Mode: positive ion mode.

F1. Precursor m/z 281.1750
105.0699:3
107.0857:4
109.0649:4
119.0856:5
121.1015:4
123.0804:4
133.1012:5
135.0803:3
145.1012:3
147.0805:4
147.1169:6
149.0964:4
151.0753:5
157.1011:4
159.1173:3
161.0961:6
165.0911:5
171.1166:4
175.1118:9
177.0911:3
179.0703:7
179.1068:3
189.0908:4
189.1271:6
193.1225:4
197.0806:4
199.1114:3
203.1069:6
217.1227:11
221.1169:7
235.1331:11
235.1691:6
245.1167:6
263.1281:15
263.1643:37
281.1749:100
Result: Likely formula C16H24O4 ([M+H]+, ion C16H25O4+). Eluted at 5.7 min.
Annotated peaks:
  281.1749 precursor
  263.1643 C16H23O3+ (loss of H2O)
  235.1691 C15H23O2+ (loss of CH2O2)
  235.1331 C14H19O3+ (loss of C2H6O)
  221.1169 C13H17O3+ (loss of C3H8O)
  217.1227 C14H17O2+ (loss of C2H8O2)
  203.1069 C13H15O2+ (loss of C3H10O2)
  199.1114 C14H15O+ (loss of C2H10O3)
  197.0806 C10H13O4+ (loss of C6H12)
  193.1225 C12H17O2+ (loss of C4H8O2)
  189.1271 C13H17O+ (loss of C3H8O3)
  179.1068 C11H15O2+ (loss of C5H10O2)
  179.0703 C10H11O3+ (loss of C6H14O)
  177.0911 C11H13O2+ (loss of C5H12O2)
  175.1118 C12H15O+ (loss of C4H10O3)
  171.1166 C13H15+ (loss of C3H10O4)
  165.0911 C10H13O2+ (loss of C6H12O2)
  161.0961 C11H13O+ (loss of C5H12O3)
  159.1173 C12H15+ (loss of C4H10O4)
  151.0753 C9H11O2+ (loss of C7H14O2)
  149.0964 C10H13O+ (loss of C6H12O3)
  147.1169 C11H15+ (loss of C5H10O4)
  147.0805 C10H11O+ (loss of C6H14O3)
  145.1012 C11H13+ (loss of C5H12O4)
  135.0803 C9H11O+ (loss of C7H14O3)
  133.1012 C10H13+ (loss of C6H12O4)
  119.0856 C9H11+ (loss of C7H14O4)
  109.0649 C7H9O+ (loss of C9H16O3)
  107.0857 C8H11+ (loss of C8H14O4)
  105.0699 C8H9+ (loss of C8H16O4)

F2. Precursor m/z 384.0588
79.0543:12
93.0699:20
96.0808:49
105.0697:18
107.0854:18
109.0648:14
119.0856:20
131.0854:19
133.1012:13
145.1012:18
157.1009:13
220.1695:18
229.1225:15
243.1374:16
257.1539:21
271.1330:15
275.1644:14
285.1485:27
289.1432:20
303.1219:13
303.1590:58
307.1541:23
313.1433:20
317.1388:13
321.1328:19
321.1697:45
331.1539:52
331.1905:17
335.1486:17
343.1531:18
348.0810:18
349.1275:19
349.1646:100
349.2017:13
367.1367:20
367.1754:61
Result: By mass alone: 157.1009 C12H13+, 145.1012 C11H13+, 133.1012 C10H13+, 131.0854 C10H11+, 119.0856 C9H11+, 109.0648 C7H9O+, 107.0854 C8H11+, 105.0697 C8H9+, 96.0808 C6H10N+, 93.0699 C7H9+, 79.0543 C6H7+. Eluted at 6.5 min.

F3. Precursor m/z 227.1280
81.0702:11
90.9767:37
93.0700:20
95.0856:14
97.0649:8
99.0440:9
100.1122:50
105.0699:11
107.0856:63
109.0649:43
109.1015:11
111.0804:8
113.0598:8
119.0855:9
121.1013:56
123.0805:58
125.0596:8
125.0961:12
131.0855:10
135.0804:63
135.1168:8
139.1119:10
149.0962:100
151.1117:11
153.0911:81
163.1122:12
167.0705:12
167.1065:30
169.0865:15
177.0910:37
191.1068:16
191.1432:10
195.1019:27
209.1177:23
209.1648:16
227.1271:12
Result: Likely formula C12H18O4 ([M+H]+, ion C12H19O4+). Eluted at 7.7 min.
Annotated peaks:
  227.1271 precursor
  209.1177 C12H17O3+ (loss of H2O)
  195.1019 C11H15O3+ (loss of CH4O)
  191.1068 C12H15O2+ (loss of 2 H2O)
  177.0910 C11H13O2+ (loss of CH6O2)
  169.0865 C9H13O3+ (loss of C3H6O)
  167.1065 C10H15O2+ (loss of C2H4O2)
  167.0705 C9H11O3+ (loss of C3H8O)
  163.1122 C11H15O+ (loss of CH2O2 + H2O)
  153.0911 C9H13O2+ (loss of C3H6O2)
  151.1117 C10H15O+ (loss of C2H4O3)
  149.0962 C10H13O+ (loss of C2H6O3)
  139.1119 C9H15O+ (loss of C3H4O3)
  135.1168 C10H15+ (loss of C2H4O4)
  135.0804 C9H11O+ (loss of C3H8O3)
  131.0855 C10H11+ (loss of C2H8O4)
  125.0961 C8H13O+ (loss of C4H6O3)
  125.0596 C7H9O2+ (loss of C5H10O2)
  119.0855 C9H11+ (loss of C3H8O4)
  113.0598 C6H9O2+ (loss of C6H10O2)
  111.0804 C7H11O+ (loss of C5H8O3)
  109.1015 C8H13+ (loss of C4H6O4)
  109.0649 C7H9O+ (loss of C5H10O3)
  107.0856 C8H11+ (loss of C4H8O4)
  105.0699 C8H9+ (loss of C4H10O4)
  99.0440 C5H7O2+ (loss of C7H12O2)
  97.0649 C6H9O+ (loss of C6H10O3)
  95.0856 C7H11+ (loss of C5H8O4)
  93.0700 C7H9+ (loss of C5H10O4)
  81.0702 C6H9+ (loss of C6H10O4)

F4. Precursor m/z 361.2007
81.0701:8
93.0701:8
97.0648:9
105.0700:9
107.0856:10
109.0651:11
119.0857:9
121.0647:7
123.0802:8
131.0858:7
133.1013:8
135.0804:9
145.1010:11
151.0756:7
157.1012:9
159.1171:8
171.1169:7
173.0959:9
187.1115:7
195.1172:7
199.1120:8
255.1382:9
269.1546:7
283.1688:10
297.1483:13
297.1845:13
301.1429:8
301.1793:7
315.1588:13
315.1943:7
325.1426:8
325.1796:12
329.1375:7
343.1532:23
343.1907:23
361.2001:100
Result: Composition C21H29O5+; not identified further. Eluted at 8.1 min.
Annotated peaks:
  361.2001 precursor
  343.1907 C21H27O4+ (loss of H2O)
  325.1796 C21H25O3+ (loss of 2 H2O)
  315.1588 C19H23O4+ (loss of C2H6O)
  301.1793 C19H25O3+ (loss of C2H4O2)
  301.1429 C18H21O4+ (loss of C3H8O)
  297.1845 C20H25O2+ (loss of CH2O2 + H2O)
  297.1483 C19H21O3+ (loss of C2H8O2)
  283.1688 C19H23O2+ (loss of C2H6O3)
  269.1546 C18H21O2+ (loss of C3H8O3)
  255.1382 C17H19O2+ (loss of C4H10O3)
  199.1120 C14H15O+ (loss of C7H14O4)
  195.1172 C15H15+ (loss of C6H14O5)
  187.1115 C13H15O+ (loss of C8H14O4)
  173.0959 C12H13O+ (loss of C9H16O4)
  171.1169 C13H15+ (loss of C8H14O5)
  159.1171 C12H15+
  157.1012 C12H13+
  151.0756 C9H11O2+
  145.1010 C11H13+
  135.0804 C9H11O+
  133.1013 C10H13+
  131.0858 C10H11+
  121.0647 C8H9O+
  119.0857 C9H11+
  109.0651 C7H9O+
  107.0856 C8H11+
  105.0700 C8H9+
  97.0648 C6H9O+
  93.0701 C7H9+
  81.0701 C6H9+

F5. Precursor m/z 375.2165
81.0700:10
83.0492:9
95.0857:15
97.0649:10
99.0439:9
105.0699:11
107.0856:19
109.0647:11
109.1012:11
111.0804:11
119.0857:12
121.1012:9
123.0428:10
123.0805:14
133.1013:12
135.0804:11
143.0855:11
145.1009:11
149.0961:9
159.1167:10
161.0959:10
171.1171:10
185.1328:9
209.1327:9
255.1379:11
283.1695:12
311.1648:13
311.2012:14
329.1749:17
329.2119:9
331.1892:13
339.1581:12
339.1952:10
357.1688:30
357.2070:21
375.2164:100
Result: Composition C22H31O5+; not identified further. Eluted at 8.1 min.
Annotated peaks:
  375.2164 precursor
  357.2070 C22H29O4+ (loss of H2O)
  339.1952 C22H27O3+ (loss of 2 H2O)
  329.2119 C21H29O3+ (loss of CH2O2)
  329.1749 C20H25O4+ (loss of C2H6O)
  311.2012 C21H27O2+ (loss of CH2O2 + H2O)
  311.1648 C20H23O3+ (loss of C2H8O2)
  283.1695 C19H23O2+ (loss of C3H8O3)
  255.1379 C17H19O2+ (loss of C5H12O3)
  209.1327 C16H17+ (loss of C6H14O5)
  185.1328 C14H17+ (loss of C8H14O5)
  171.1171 C13H15+
  161.0959 C11H13O+
  159.1167 C12H15+
  149.0961 C10H13O+
  145.1009 C11H13+
  143.0855 C11H11+
  135.0804 C9H11O+
  133.1013 C10H13+
  119.0857 C9H11+
  111.0804 C7H11O+
  109.1012 C8H13+
  109.0647 C7H9O+
  107.0856 C8H11+
  105.0699 C8H9+
  99.0439 C5H7O2+
  97.0649 C6H9O+
  95.0857 C7H11+
  83.0492 C5H7O+
  81.0700 C6H9+

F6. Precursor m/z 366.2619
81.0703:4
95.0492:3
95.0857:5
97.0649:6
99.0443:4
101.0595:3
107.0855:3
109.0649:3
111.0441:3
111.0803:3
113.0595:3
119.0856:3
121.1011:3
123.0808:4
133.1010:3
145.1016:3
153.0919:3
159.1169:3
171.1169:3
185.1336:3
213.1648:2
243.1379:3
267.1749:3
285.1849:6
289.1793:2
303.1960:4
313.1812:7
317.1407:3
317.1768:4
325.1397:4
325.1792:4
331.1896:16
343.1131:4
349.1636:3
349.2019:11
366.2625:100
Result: Composition C19H37NNaO4+; not identified further. This ion alone may not settle the call. Eluted at 9.3 min.
Annotated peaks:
  366.2625 precursor
  213.1648 C16H21+ (loss of C3H16NNaO4)
  185.1336 C14H17+ (loss of C5H20NNaO4)
  171.1169 C13H15+ (loss of C6H22NNaO4)
  159.1169 C12H15+
  153.0919 C9H13O2+
  145.1016 C11H13+
  133.1010 C10H13+
  119.0856 C9H11+
  113.0595 C6H9O2+
  111.0803 C7H11O+
  111.0441 C6H7O2+
  109.0649 C7H9O+
  107.0855 C8H11+
  101.0595 C5H9O2+
  99.0443 C5H7O2+
  97.0649 C6H9O+
  95.0857 C7H11+
  95.0492 C6H7O+
  81.0703 C6H9+

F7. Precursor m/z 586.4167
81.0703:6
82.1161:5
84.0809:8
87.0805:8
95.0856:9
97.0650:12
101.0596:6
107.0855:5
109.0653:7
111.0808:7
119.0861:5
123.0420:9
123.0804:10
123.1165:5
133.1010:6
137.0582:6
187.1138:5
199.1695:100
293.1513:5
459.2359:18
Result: Tentatively CCCCCCCCCC(=O)OCCOCCOCCOCCOCCOCCOCCOCCOCCO (C28H56O11, [M+NH4]+). Class: Fatty Acyls. Eluted at 10.1 min.
Annotated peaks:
  199.1695 C12H23O2+
  133.1010 C10H13+
  123.1165 C9H15+
  119.0861 C9H11+
  111.0808 C7H11O+
  109.0653 C7H9O+
  107.0855 C8H11+
  101.0596 C5H9O2+
  97.0650 C6H9O+
  95.0856 C7H11+
  87.0805 C5H11O+
  81.0703 C6H9+
Structure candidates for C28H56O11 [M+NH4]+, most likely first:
  CCCCCCCCCC(=O)OCCOCCOCCOCCOCCOCCOCCOCCOCCO (0.55)
  something else (0.45)

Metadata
Source given for the study: environmental samples
Acquired on: Q Exactive
Extract: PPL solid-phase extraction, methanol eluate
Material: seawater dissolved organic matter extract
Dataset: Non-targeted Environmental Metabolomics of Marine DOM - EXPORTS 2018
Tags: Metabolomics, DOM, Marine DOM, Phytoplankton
